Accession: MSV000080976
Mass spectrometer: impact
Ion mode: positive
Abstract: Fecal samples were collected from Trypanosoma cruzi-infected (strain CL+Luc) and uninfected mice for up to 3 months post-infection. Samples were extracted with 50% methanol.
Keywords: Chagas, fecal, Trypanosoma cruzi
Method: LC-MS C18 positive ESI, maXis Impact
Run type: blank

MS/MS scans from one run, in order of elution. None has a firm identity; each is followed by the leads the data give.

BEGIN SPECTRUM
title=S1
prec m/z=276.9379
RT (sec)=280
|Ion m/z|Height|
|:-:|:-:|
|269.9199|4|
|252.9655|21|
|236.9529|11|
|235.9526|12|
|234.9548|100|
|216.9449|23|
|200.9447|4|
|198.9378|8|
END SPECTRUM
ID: Reads as inorganic or metal-containing ion. Confidence 0.80.

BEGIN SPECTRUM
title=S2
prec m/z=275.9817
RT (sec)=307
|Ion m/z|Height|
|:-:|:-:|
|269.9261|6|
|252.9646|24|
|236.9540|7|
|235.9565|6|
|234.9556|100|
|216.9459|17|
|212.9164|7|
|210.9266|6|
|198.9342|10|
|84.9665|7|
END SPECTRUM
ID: Reads as inorganic or metal-containing ion. Confidence 0.80.

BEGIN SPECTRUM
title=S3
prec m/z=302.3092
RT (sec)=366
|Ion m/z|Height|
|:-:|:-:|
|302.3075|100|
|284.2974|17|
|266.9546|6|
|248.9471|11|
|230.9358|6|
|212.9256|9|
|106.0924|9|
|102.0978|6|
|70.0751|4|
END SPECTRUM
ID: Tentative composition C18H40NO2+. A better scan would help confirm this.

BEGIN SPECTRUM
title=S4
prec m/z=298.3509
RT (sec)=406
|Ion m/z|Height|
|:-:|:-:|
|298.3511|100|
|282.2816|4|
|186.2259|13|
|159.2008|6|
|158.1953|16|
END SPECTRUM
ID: Tentative composition C20H44N+. A better scan would help confirm this.

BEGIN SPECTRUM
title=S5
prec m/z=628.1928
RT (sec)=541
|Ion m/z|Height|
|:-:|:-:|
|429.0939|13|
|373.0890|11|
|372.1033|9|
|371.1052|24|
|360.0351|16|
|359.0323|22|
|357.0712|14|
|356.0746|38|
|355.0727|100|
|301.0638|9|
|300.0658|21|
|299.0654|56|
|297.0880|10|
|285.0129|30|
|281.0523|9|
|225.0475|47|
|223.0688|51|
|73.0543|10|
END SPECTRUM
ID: Reads as siloxane background ion. Confidence 0.95.

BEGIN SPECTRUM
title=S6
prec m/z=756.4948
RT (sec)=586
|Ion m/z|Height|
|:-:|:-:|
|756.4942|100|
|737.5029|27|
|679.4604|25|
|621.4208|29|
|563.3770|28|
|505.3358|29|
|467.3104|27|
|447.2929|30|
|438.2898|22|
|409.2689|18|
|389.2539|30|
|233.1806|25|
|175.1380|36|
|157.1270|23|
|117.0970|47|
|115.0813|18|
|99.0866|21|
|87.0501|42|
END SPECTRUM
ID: Tentative composition C40H70NO12+. A better scan would help confirm this. Confidence 0.69.
Peak formulas, by exact mass: m/z 389.2539 C20H37O7+; m/z 438.2898 C24H40NO6+; m/z 505.3358 C26H49O9+; m/z 679.4604 C35H67O12+ (loss of C5H3N); m/z 756.4942 C40H70NO12+ precursor

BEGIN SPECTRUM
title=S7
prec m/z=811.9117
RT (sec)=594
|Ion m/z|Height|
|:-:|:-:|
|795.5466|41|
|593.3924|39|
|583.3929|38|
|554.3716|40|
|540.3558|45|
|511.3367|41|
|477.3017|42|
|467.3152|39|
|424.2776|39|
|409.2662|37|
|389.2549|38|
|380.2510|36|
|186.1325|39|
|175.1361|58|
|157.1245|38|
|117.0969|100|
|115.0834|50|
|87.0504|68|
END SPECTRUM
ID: Small ions: 157.1245 C9H17O2+.

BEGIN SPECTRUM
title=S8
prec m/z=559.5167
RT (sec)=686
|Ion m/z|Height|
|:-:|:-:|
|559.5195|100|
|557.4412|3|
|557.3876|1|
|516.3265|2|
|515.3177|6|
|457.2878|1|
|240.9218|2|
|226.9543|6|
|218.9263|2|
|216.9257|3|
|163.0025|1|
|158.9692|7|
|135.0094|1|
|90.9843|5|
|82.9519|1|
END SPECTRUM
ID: Reads as inorganic or metal-containing ion. Confidence 0.80.

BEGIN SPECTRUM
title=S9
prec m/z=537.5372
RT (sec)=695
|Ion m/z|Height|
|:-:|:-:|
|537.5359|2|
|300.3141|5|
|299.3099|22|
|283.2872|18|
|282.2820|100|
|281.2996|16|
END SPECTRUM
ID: [M+H]+ of C34H68N2O2; a weak lead is N-[2-(hexadecanoylamino)ethyl]hexadecanamide, CCCCCCCCCCCCCCCC(=O)NCCNC(=O)CCCCCCCCCCCCCCC or something close to it. Likely class: Fatty Acyls. Confidence 0.68.
Peak formulas, by exact mass: m/z 282.2820 C18H36NO+; m/z 299.3099 C18H39N2O+; m/z 537.5359 C34H69N2O2+ precursor
Structure candidates for C34H68N2O2 [M+H]+, most likely first: N-[2-(hexadecanoylamino)ethyl]hexadecanamide, CCCCCCCCCCCCCCCC(=O)NCCNC(=O)CCCCCCCCCCCCCCC 0.68; none of these 0.32

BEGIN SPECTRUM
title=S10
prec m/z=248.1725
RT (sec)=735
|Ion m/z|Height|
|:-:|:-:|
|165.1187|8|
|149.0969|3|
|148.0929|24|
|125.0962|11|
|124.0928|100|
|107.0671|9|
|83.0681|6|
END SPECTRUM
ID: Tentative composition C12H19N6+. The selected precursor is its M+1 isotope peak.

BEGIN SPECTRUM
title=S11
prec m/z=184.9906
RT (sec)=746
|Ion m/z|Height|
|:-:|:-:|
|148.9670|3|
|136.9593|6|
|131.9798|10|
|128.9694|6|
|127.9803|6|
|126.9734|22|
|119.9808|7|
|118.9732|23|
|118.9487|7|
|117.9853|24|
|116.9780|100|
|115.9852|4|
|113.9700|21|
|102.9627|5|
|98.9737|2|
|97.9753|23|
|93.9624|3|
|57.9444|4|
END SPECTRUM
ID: Reads as inorganic or metal-containing ion. Confidence 0.80.

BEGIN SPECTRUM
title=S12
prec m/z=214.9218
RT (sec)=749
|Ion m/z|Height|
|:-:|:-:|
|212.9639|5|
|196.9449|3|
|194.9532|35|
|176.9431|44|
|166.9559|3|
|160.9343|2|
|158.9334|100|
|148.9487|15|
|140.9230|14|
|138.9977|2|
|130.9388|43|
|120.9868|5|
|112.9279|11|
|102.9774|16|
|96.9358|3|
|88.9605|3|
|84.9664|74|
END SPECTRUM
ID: Reads as inorganic or metal-containing ion. Confidence 0.80.

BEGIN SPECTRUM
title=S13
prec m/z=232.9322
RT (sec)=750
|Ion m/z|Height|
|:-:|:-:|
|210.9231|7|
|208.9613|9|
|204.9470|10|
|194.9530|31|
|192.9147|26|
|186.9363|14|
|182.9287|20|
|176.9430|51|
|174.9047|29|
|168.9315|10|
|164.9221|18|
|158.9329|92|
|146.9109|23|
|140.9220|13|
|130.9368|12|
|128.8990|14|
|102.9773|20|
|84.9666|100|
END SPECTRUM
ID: Reads as inorganic or metal-containing ion. Confidence 0.80.
